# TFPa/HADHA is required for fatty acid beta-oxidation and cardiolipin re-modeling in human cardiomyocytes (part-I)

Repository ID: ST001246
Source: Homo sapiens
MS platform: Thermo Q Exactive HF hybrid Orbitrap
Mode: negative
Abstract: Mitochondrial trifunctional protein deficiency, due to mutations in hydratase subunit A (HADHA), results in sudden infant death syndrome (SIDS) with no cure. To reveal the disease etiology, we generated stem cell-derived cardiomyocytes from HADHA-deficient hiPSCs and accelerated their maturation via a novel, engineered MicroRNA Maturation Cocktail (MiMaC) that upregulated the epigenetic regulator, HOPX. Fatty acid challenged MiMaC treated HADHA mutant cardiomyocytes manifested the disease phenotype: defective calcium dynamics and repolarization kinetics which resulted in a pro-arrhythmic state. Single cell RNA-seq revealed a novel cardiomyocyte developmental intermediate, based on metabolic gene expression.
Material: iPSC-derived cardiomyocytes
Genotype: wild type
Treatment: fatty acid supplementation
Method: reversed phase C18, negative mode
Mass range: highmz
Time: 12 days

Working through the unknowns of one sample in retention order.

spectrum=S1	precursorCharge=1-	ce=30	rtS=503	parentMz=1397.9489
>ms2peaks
1) 78.9578: 0.464
2) 152.9947: 0.653
3) 190.8092: 0.066
4) 227.2020: 0.175 (C14H27O2-)
5) 253.2168: 0.423 (C16H29O2-)
6) 279.2321: 1.000 (C18H31O2-)
7) 281.2488: 0.312 (C18H33O2-)
8) 286.2866: 0.082
9) 304.2426: 0.468
10) 601.0666: 0.077
11) 643.4351: 0.117
12) 712.9213: 0.156
13) 984.8663: 0.077
END
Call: Tentatively the lipid CL 68:5 (C77H140O17P2, [M-H]-). This scan alone may not settle the call. Confidence 0.50.

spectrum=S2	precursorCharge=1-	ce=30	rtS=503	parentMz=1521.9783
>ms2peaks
1) 113.2194: 0.097
2) 128.7356: 0.089
3) 139.7628: 0.085
4) 152.9950: 0.157
5) 159.2902: 0.076
6) 170.0729: 0.081
7) 201.6866: 0.103
8) 263.4911: 0.096
9) 279.2329: 1.000 (C18H31O2-)
10) 304.2304: 0.193
11) 304.2667: 0.182
12) 331.0823: 0.102
13) 415.2161: 0.090
14) 502.7287: 0.094
15) 711.3088: 0.146
END
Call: Ion formula probably C85H144NaO17P2-. Another ion of the same compound would help confirm this. Confidence 0.71.

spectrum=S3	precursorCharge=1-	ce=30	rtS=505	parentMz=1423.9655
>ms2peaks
1) 78.9578: 0.416
2) 152.9948: 0.540
3) 253.2171: 0.517 (C16H29O2-)
4) 279.2330: 1.000 (C18H31O2-)
5) 281.2483: 0.331 (C18H33O2-)
6) 304.2355: 0.048
7) 389.2102: 0.118
8) 415.2256: 0.169 (C21H36O6P-)
9) 433.2335: 0.060
10) 669.4547: 0.146
11) 671.4595: 0.059
12) 695.4685: 0.055
13) 697.4786: 0.087
14) 1423.9569: 0.172 (C79H141O17P2- (precursor))
END
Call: Ion C79H141O17P2-, likely [M-H]- of C79H142O17P2; structure open. Confidence 0.82.

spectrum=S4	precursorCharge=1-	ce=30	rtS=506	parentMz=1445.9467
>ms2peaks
1) 78.9577: 0.082
2) 152.9950: 0.299
3) 156.8252: 0.051
4) 244.8000: 0.044
5) 253.2171: 0.555 (C16H29O2-)
6) 254.9454: 0.056 (C5H5O8P2-)
7) 279.2331: 1.000 (C18H31O2-)
8) 281.2496: 0.305 (C18H33O2-)
9) 304.2304: 0.153
10) 712.8683: 0.083
11) 1445.9338: 0.230 (C79H140NaO17P2- (precursor))
END
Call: Ion formula probably C79H140NaO17P2-. Another ion of the same compound would help confirm this. Confidence 0.81.

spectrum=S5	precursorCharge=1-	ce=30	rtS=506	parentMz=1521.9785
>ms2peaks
1) 71.9362: 0.078
2) 112.3716: 0.106
3) 123.4204: 0.080
4) 133.0368: 0.097
5) 152.9953: 0.363
6) 189.3151: 0.083
7) 199.0836: 0.078
8) 279.2330: 1.000 (C18H31O2-)
9) 295.9309: 0.080
10) 304.2216: 0.145
11) 304.2585: 0.282
12) 307.2633: 0.131 (C20H35O2-)
13) 711.3315: 0.152
14) 753.4709: 0.104
15) 1469.8104: 0.099
END
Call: Ion formula probably C85H144NaO17P2-. Another ion of the same compound would help confirm this. Confidence 0.73.

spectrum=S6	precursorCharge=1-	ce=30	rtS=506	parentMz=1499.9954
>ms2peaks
1) 78.9578: 0.303
2) 152.9949: 0.453 (C3H6O5P-)
3) 279.2330: 1.000 (C18H31O2-)
4) 303.2330: 0.043 (C20H31O2-)
5) 304.2398: 0.107 (C20H32O2-•)
6) 307.2649: 0.122 (C20H35O2-)
7) 415.2255: 0.119 (C21H36O6P-)
8) 433.2386: 0.078 (C28H33O4-)
9) 1499.9818: 0.046 (C85H145O17P2- (precursor))
END
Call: Ion formula probably C85H145O17P2-. This scan alone may not settle the call. Confidence 0.73.

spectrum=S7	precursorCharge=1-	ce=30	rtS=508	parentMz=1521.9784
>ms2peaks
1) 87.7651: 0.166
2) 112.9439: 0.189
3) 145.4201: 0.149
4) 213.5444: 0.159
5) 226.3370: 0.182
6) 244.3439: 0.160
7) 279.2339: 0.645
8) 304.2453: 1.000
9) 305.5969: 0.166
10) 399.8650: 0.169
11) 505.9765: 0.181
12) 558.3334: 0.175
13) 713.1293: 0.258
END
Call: Ion formula probably C85H144NaO17P2-. Another ion of the same compound would help confirm this.

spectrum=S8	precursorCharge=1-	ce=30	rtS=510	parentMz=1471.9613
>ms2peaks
1) 78.9579: 0.081
2) 152.9948: 0.247
3) 254.9443: 0.041
4) 279.2330: 1.000 (C18H31O2-)
5) 281.2486: 0.212 (C18H33O2-)
6) 415.2254: 0.084 (C21H36O6P-)
7) 853.4395: 0.066
8) 855.4551: 0.062
9) 1471.9634: 0.187 (C83H141O17P2- (precursor))
END
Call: Tentatively the lipid CL 74:10 (C83H142O17P2, [M-H]-). This scan alone may not settle the call. Confidence 0.66.

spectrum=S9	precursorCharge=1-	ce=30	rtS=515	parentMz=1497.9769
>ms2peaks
1) 78.9579: 0.107
2) 152.9948: 0.288
3) 279.2329: 1.000 (C18H31O2-)
4) 281.2488: 0.081 (C18H33O2-)
5) 304.2378: 0.065
6) 305.2485: 0.078 (C20H33O2-)
7) 307.2645: 0.183 (C20H35O2-)
8) 415.2250: 0.088
9) 853.4371: 0.058
10) 1497.9613: 0.067 (C83H144NaO17P2- (precursor))
END
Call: Tentatively the lipid CL 74:8 (C83H146O17P2, [M+Na-2H]-). Another ion of the same compound would help confirm this. Confidence 0.69.

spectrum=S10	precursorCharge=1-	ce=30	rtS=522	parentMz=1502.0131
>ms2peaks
1) 78.9577: 0.423
2) 152.9950: 0.553 (C3H6O5P-)
3) 177.1024: 0.031
4) 279.2327: 1.000 (C18H31O2-)
5) 279.2646: 0.054
6) 280.2372: 0.230
7) 281.2502: 0.102
8) 304.2461: 0.182
9) 305.2458: 0.048
10) 331.2643: 0.040 (C22H35O2-)
11) 333.2809: 0.067 (C22H37O2-)
12) 372.6719: 0.039
13) 415.2269: 0.104
14) 540.5323: 0.036
15) 712.7661: 0.048
16) 1187.3611: 0.037
END
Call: Ion formula probably C85H147O17P2-. Confidence 0.55.

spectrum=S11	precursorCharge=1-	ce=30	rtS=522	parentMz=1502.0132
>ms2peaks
1) 78.9578: 0.325
2) 152.9949: 0.485 (C3H6O5P-)
3) 279.2332: 1.000 (C18H31O2-)
4) 281.2469: 0.092
5) 304.2387: 0.126
6) 305.2496: 0.086 (C20H33O2-)
7) 331.2636: 0.040 (C22H35O2-)
8) 333.2795: 0.097 (C22H37O2-)
9) 415.2259: 0.114
10) 433.2359: 0.039
11) 695.4598: 0.047
12) 697.4827: 0.036
13) 749.5080: 0.046
END
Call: Ion formula probably C85H147O17P2-. Confidence 0.55.

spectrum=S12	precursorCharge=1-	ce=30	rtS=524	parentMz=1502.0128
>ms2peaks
1) 78.9577: 0.276
2) 152.9949: 0.419 (C3H6O5P-)
3) 279.2327: 1.000 (C18H31O2-)
4) 281.2495: 0.055 (C18H33O2-)
5) 304.2298: 0.082
6) 304.2668: 0.054
7) 331.2645: 0.047 (C22H35O2-)
8) 333.2802: 0.058 (C22H37O2-)
9) 415.2252: 0.054 (C21H36O6P-)
10) 433.2418: 0.038
11) 749.5109: 0.053
END
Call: Ion formula probably C85H147O17P2-. Confidence 0.55.

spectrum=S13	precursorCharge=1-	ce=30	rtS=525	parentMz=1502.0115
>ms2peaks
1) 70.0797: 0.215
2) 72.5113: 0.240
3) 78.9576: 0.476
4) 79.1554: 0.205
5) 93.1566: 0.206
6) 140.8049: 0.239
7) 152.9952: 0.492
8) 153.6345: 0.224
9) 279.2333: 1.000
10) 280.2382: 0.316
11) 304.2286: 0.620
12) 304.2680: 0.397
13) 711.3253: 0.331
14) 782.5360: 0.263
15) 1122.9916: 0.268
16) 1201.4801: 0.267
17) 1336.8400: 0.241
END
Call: Tentatively the lipid CL 76:9 (C85H148O17P2, [M-H]-).

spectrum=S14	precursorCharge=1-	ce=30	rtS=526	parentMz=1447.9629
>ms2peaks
1) 78.9582: 0.114 (O3P-)
2) 80.9841: 0.106
3) 104.0643: 0.106
4) 115.8757: 0.108
5) 152.9952: 0.246
6) 253.2180: 0.228 (C16H29O2-)
7) 255.2331: 0.223 (C16H31O2-)
8) 279.2323: 1.000 (C18H31O2-)
9) 281.2488: 0.661 (C18H33O2-)
10) 304.2398: 0.482 (C20H32O2-•)
11) 657.2221: 0.124
12) 711.2896: 0.213
13) 918.2952: 0.134
14) 1346.3500: 0.135
15) 1447.9617: 0.157 (C79H142NaO17P2- (precursor))
END
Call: Ion formula probably C79H142NaO17P2-. Another ion of the same compound would help confirm this. Confidence 0.78.

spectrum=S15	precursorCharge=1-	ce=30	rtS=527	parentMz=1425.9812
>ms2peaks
1) 78.9578: 0.575
2) 96.9686: 0.056 (H2O4P-)
3) 148.9493: 0.033
4) 152.9948: 0.769
5) 222.9404: 0.032
6) 227.2019: 0.041 (C14H27O2-)
7) 253.2176: 0.351 (C16H29O2-)
8) 255.2328: 0.325 (C16H31O2-)
9) 279.2327: 1.000 (C18H31O2-)
10) 281.2484: 0.618 (C18H33O2-)
11) 304.2436: 0.166
12) 389.2102: 0.043 (C19H34O6P-)
13) 415.2257: 0.189
14) 417.2409: 0.046 (C21H38O6P-)
15) 433.2325: 0.039
16) 671.4660: 0.144
17) 673.4875: 0.051
18) 697.4825: 0.147
19) 1425.9774: 0.207 (C79H143O17P2- (precursor))
END
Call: Ion formula probably C79H143O17P2-. Confidence 0.69.
